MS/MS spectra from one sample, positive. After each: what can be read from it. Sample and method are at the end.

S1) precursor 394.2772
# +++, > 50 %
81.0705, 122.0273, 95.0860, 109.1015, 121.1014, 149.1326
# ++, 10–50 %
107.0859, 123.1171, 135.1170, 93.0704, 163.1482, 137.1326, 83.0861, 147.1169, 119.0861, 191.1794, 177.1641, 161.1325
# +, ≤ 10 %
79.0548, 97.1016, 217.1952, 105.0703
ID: [M+H]+ of C23H39NO2S; best candidate, uncertain: S-geranylgeranyl-cysteine, CC(C)=CCCC(C)=CCCC(C)=CCCC(C)=CCSCC(N)C(=O)O. Class: Prenol lipids. Estimated probability 0.59. Retention time: 5.9 min.
Ranked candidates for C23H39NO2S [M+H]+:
0.59 S-geranylgeranyl-cysteine, CC(C)=CCCC(C)=CCCC(C)=CCCC(C)=CCSCC(N)C(=O)O
0.06 CC(C)=CCCC(C)=CCC(C=C(C)CCC=C(C)C)SCC(N)C(=O)O
0.05 CC(C)=CCCC(C)=CCCC(C)=CCCC(C)=CCNC(CS)C(=O)O
0.03 CC(C)=CCCC(C)=CCCC(C)=CCCC(C)=CCOC(=O)C(N)CS
0.27 not listed
Peak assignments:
79.0548 = C6H7+
81.0705 = C6H9+
83.0861 = C6H11+
93.0704 = C7H9+
95.0860 = C7H11+
97.1016 = C7H13+
105.0703 = C8H9+
107.0859 = C8H11+
109.1015 = C8H13+
119.0861 = C9H11+
121.1014 = C9H13+
122.0273 = C3H8NO2S+
123.1171 = C9H15+
135.1170 = C10H15+
137.1326 = C10H17+
147.1169 = C11H15+
149.1326 = C11H17+
161.1325 = C12H17+
163.1482 = C12H19+
177.1641 = C13H21+
191.1794 = C14H23+
217.1952 = C16H25+

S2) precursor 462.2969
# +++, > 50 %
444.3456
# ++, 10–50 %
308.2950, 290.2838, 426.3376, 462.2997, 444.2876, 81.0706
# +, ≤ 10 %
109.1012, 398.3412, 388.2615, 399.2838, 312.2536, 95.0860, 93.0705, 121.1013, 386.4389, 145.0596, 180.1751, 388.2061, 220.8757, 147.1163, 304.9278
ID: Ion formula probably C23H45NO6P+. Retention time: 6.0 min.

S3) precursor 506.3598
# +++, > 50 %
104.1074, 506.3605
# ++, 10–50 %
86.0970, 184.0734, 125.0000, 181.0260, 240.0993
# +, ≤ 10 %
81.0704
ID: Tentatively the lipid LPC O-18:2 (C26H52NO6P, [M+H]+). Estimated probability 0.50. Retention time: 6.2 min.
Peak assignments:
86.0970 = C5H12N+
104.1074 = C5H14NO+
125.0000 = C2H6O4P+
181.0260 = C5H10O5P+
184.0734 = C5H15NO4P+
240.0993 = C8H19NO5P+
506.3605 = C26H53NO6P+ (precursor)

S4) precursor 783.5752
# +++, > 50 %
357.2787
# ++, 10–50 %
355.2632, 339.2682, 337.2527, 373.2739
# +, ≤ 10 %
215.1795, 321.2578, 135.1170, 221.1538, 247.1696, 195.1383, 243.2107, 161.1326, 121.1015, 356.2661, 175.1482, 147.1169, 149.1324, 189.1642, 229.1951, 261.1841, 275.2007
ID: Ion formula probably C48H79O8+. Estimated probability 0.58. Retention time: 5.8 min.
Ranked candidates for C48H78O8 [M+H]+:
0.08 CC(CCC(=O)O)C1CCC2C3C(O)CC4CC(OC(=O)CCC(C)C5CCC6C7C(O)CC8CC(O)CCC8(C)C7CC(O)C56C)CCC4(C)C3CCC12C
0.03 CC(CCC(=O)OC1CCC2(C)C(C1)CC(O)C1C2CC(O)C2(C)C(C(C)CCC(=O)O)CCC12)C1CCC2C3CCC4CC(O)CCC4(C)C3CC(O)C12C
0.89 not listed
Peak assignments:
121.1015 = C9H13+
135.1170 = C10H15+
161.1326 = C12H17+
195.1383 = C12H19O2+
215.1795 = C16H23+
221.1538 = C14H21O2+
243.2107 = C18H27+
247.1696 = C16H23O2+
321.2578 = C24H33+
337.2527 = C24H33O+
339.2682 = C24H35O+
355.2632 = C24H35O2+
357.2787 = C24H37O2+
373.2739 = C24H37O3+

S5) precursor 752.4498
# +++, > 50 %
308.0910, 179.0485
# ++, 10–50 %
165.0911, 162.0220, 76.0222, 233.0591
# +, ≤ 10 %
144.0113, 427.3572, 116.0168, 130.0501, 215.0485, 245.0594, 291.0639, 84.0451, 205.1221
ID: Likely formula C39H65N3O9S ([M+H]+, ion C39H66N3O9S+). Estimated probability 0.85. Retention time: 6.0 min.
Peak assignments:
76.0222 = C2H6NS+
116.0168 = C4H6NOS+
130.0501 = C5H8NO3+
144.0113 = C5H6NO2S+
162.0220 = C5H8NO3S+
165.0911 = C10H13O2+
308.0910 = C10H18N3O6S+
427.3572 = C29H47O2+

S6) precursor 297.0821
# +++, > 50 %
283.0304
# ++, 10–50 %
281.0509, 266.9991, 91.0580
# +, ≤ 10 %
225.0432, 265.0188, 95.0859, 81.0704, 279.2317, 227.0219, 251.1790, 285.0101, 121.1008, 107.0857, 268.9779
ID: Likely iron adduct ion: FeC10H25O4S+. Estimated probability 0.68. Retention time: 5.9 min.

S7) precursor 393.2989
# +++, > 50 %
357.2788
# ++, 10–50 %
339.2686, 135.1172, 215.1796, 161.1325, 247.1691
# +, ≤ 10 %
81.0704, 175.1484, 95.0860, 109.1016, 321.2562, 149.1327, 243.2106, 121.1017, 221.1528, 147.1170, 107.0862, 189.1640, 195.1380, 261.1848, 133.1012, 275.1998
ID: Likely Deoxycholic acid, CC(CCC(=O)O)C1CCC2C3CCC4CC(O)CCC4(C)C3CC(O)C12C or a close isomer (C24H40O4, [M+H]+). Class: Steroids and steroid derivatives. Estimated probability 0.70. Retention time: 5.7 min.
Ranked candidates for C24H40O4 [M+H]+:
0.38 Deoxycholic acid, CC(CCC(=O)O)C1CCC2C3CCC4CC(O)CCC4(C)C3CC(O)C12C
0.11 Hyodeoxycholic acid, CC(CCC(=O)O)C1CCC2C3CC(O)C4CC(O)CCC4(C)C3CCC12C
0.11 ChenoDeoxyCholic acid, CC(CCC(=O)O)C1CCC2C3C(O)CC4CC(O)CCC4(C)C3CCC12C
0.04 CC(CCC(=O)O)C1CCC2C3CCC4CC(O)CCC4(C)C3C(O)CC12C
0.36 not listed
Peak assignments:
81.0704 = C6H9+
95.0860 = C7H11+
107.0862 = C8H11+
109.1016 = C8H13+
121.1017 = C9H13+
133.1012 = C10H13+
135.1172 = C10H15+
147.1170 = C11H15+
149.1327 = C11H17+
161.1325 = C12H17+
175.1484 = C13H19+
189.1640 = C14H21+
195.1380 = C12H19O2+
215.1796 = C16H23+
243.2106 = C18H27+
247.1691 = C16H23O2+
261.1848 = C17H25O2+
339.2686 = C24H35O+ (loss of 3 H2O)
357.2788 = C24H37O2+ (loss of 2 H2O)

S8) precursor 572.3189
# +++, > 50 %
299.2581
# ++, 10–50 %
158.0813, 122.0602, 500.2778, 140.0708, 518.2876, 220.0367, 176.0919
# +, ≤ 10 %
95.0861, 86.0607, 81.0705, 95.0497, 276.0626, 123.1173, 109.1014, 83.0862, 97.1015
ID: Losses from the precursor: 3 H2O to 518.2876. By mass alone: 158.0813 C7H12NO3+, 140.0708 C7H10NO2+, 122.0602 C7H8NO+, 95.0861 C7H11+. Formula candidates: C25H51NO11P+ (88% of fragment height); C30H47NNaO8+ (88% of fragment height). Retention time: 5.7 min.

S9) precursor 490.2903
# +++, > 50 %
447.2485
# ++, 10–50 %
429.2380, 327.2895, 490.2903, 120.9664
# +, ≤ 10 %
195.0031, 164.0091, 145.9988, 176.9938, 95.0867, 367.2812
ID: Tentatively the lipid LPE 17:0 (C22H46NO7P, [M+Na]+). Estimated probability 0.97. Retention time: 6.1 min.
Peak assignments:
195.0031 = C3H9NaO6P+
327.2895 = C20H39O3+
429.2380 = C20H39NaO6P+ (loss of C2H7NO)
447.2485 = C20H41NaO7P+ (loss of C2H5N)
490.2903 = C22H46NNaO7P+ (precursor)

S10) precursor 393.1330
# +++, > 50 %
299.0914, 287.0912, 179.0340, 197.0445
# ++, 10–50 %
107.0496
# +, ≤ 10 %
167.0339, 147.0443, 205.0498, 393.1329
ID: [M+H]+ of C23H20O6; a weak lead is methylphelligrin A, COc1cc2c(c(O)c1Cc1ccccc1O)C(=O)CC(c1ccc(O)cc1)O2 or something close to it. Class: Diarylheptanoids. Estimated probability 0.52. Retention time: 5.7 min.
Ranked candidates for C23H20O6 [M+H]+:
0.17 COc1cc(O)c(Cc2ccccc2O)c(O)c1C(=O)C=Cc1ccc(O)cc1
0.14 methylphelligrin A, COc1cc2c(c(O)c1Cc1ccccc1O)C(=O)CC(c1ccc(O)cc1)O2
0.11 Methylphelligrin B, COc1cc(O)c2c(c1Cc1ccccc1O)OC(c1ccc(O)cc1)CC2=O
0.10 COc1cc(O)c(Cc2ccccc2O)c2c1C(=O)CC(c1ccc(O)cc1)O2 (in silico)
0.48 not listed
Peak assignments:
107.0496 = C7H7O+
147.0443 = C9H7O2+
167.0339 = C8H7O4+
179.0340 = C9H7O4+
197.0445 = C9H9O5+
205.0498 = C11H9O4+
287.0912 = C16H15O5+
299.0914 = C17H15O5+ (loss of C6H6O)
393.1329 = C23H21O6+ (precursor)

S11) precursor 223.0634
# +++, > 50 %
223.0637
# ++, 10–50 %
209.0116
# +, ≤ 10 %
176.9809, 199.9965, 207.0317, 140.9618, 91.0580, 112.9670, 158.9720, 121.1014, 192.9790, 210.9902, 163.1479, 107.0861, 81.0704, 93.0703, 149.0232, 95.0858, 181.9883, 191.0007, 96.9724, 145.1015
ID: Likely chromium adduct ion: CrC7H18NO2Na+. Estimated probability 0.59. Retention time: 5.9 min.

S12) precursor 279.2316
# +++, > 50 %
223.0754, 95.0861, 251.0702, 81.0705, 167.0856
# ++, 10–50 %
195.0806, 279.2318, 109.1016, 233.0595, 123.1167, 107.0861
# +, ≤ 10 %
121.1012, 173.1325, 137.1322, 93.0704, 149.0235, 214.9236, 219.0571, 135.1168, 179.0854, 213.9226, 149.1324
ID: Ion formula C18H31O2+; adduct and structure open. A better scan would help confirm this. Much of the strong signal is not assigned to this ion. Retention time: 6.2 min.

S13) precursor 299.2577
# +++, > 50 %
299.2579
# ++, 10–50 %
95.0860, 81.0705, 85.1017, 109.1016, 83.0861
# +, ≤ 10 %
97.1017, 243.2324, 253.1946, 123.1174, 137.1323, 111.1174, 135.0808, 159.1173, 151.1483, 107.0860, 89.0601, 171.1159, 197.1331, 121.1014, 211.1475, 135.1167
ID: Tentatively the lipid MG 15:0 (C18H36O4, [M+H-H2O]+). Estimated probability 0.61. Retention time: 5.6 min.
Peak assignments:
81.0705 = C6H9+
83.0861 = C6H11+
85.1017 = C6H13+
95.0860 = C7H11+
97.1017 = C7H13+
107.0860 = C8H11+
109.1016 = C8H13+
111.1174 = C8H15+
121.1014 = C9H13+
123.1174 = C9H15+
135.0808 = C9H11O+
135.1167 = C10H15+
137.1323 = C10H17+
151.1483 = C11H19+
159.1173 = C12H15+
243.2324 = C15H31O2+ (loss of C3H4O)
299.2579 = C18H35O3+ (precursor)

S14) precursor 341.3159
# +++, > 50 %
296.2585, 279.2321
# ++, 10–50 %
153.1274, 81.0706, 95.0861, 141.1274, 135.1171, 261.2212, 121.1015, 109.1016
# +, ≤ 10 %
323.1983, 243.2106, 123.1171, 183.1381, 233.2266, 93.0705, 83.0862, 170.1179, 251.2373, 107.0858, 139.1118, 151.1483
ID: Losses from the precursor: C2H7N to 296.2585. By mass alone: 170.1179 C9H16NO2+, 153.1274 C10H17O+, 141.1274 C9H17O+, 135.1171 C10H15+, 123.1171 C9H15+, 121.1015 C9H13+, 109.1016 C8H13+, 95.0861 C7H11+, 93.0705 C7H9+. Formula candidates: C20H41N2O2+ (66% of fragment height). Retention time: 6.1 min.

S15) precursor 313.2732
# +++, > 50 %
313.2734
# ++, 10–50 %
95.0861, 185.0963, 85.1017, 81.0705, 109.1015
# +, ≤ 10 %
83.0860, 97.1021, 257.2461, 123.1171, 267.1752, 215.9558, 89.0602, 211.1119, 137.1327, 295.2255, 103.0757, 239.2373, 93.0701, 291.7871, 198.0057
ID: Likely the lipid MG 16:0 (C19H38O4, [M+H-H2O]+). Estimated probability 0.84. Retention time: 5.9 min.
Peak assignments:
81.0705 = C6H9+
83.0860 = C6H11+
85.1017 = C6H13+
93.0701 = C7H9+
95.0861 = C7H11+
97.1021 = C7H13+
103.0757 = C5H11O2+
109.1015 = C8H13+
123.1171 = C9H15+
137.1327 = C10H17+
239.2373 = C16H31O+ (loss of C3H6O2)
313.2734 = C19H37O3+ (precursor)

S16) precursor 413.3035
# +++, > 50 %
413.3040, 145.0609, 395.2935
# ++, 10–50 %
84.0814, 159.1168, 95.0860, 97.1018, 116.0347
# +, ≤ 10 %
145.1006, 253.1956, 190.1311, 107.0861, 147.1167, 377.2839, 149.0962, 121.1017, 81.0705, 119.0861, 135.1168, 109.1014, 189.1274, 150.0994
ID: Losses from the precursor: H2O to 395.2935, 2 H2O to 377.2839. By mass alone: 159.1168 C12H15+, 149.0962 C10H13O+, 147.1167 C11H15+, 145.0609 C5H9N2O3+, 135.1168 C10H15+, 121.1017 C9H13+, 119.0861 C9H11+, 116.0347 C4H6NO3+, 109.1014 C8H13+, 107.0861 C8H11+, 95.0860 C7H11+. Retention time: 6.1 min.

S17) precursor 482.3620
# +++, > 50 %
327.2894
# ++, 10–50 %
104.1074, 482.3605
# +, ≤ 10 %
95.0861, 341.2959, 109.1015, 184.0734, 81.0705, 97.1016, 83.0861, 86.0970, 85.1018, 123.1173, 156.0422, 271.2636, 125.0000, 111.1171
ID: Tentatively the lipid LPC O-16:0 (C24H52NO6P, [M+H]+). A better scan would help confirm this. Estimated probability 0.62. Retention time: 6.1 min.
Peak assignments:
81.0705 = C6H9+
83.0861 = C6H11+
86.0970 = C5H12N+
95.0861 = C7H11+
97.1016 = C7H13+
104.1074 = C5H14NO+
109.1015 = C8H13+
184.0734 = C5H15NO4P+
327.2894 = C20H39O3+
482.3605 = C24H53NO6P+ (precursor)

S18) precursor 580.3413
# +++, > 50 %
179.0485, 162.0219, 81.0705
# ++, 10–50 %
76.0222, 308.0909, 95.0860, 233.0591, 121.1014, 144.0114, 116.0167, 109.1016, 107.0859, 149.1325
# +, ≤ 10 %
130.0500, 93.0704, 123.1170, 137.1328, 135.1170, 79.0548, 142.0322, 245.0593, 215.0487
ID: Ion formula probably C30H50N3O6S+. Class: Carboxylic acids and derivatives. Estimated probability 0.89. Retention time: 5.9 min.
Peak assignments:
76.0222 = C2H6NS+
79.0548 = C6H7+
81.0705 = C6H9+
93.0704 = C7H9+
95.0860 = C7H11+
107.0859 = C8H11+
109.1016 = C8H13+
116.0167 = C4H6NOS+
121.1014 = C9H13+
123.1170 = C9H15+
130.0500 = C5H8NO3+
135.1170 = C10H15+
137.1328 = C10H17+
142.0322 = C6H8NOS+
144.0114 = C5H6NO2S+
149.1325 = C11H17+
162.0219 = C5H8NO3S+
308.0909 = C10H18N3O6S+

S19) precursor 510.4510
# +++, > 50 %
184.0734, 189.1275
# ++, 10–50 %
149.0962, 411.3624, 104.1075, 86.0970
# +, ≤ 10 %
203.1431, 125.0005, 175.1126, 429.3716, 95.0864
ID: By mass alone: 149.0962 C10H13O+, 104.1075 C5H14NO+, 86.0970 C5H12N+. Commonly read as 104.1075 (choline), though other structures fit. Retention time: 6.1 min.

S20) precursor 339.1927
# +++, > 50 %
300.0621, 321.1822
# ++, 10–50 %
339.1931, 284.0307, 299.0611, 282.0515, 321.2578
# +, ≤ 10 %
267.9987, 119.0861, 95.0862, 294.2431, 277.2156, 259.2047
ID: Ion formula C20H28NaO3+; adduct and structure open. A better scan would help confirm this. Much of the strong signal is not assigned to this ion. Retention time: 5.9 min.

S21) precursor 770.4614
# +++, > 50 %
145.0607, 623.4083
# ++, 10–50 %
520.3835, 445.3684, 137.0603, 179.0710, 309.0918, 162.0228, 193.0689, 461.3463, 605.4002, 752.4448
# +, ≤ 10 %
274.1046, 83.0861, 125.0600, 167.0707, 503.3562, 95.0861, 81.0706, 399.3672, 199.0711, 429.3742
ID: By mass alone: 167.0707 C9H11O3+, 145.0607 C5H9N2O3+, 137.0603 C8H9O2+, 125.0600 C7H9O2+, 95.0861 C7H11+, 83.0861 C6H11+. Retention time: 6.3 min.

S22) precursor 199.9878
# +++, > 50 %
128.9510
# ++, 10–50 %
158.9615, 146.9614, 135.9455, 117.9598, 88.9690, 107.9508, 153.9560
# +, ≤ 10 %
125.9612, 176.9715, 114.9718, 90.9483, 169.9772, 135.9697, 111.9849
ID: Likely inorganic or metal-containing ion. Estimated probability 0.80. Retention time: 6.1 min.

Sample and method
Organism or sample type: Mus musculus
Mass spectrometer: Q Exactive
Time: day 33
Treatment: normal diet (control)
Material: feces
Method: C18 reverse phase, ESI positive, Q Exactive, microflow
Health: healthy
Extract: methanol-water (4:1)
Diet phase: returned to normal diet
Study: 09182020 Mouse diet study microflow
Keywords: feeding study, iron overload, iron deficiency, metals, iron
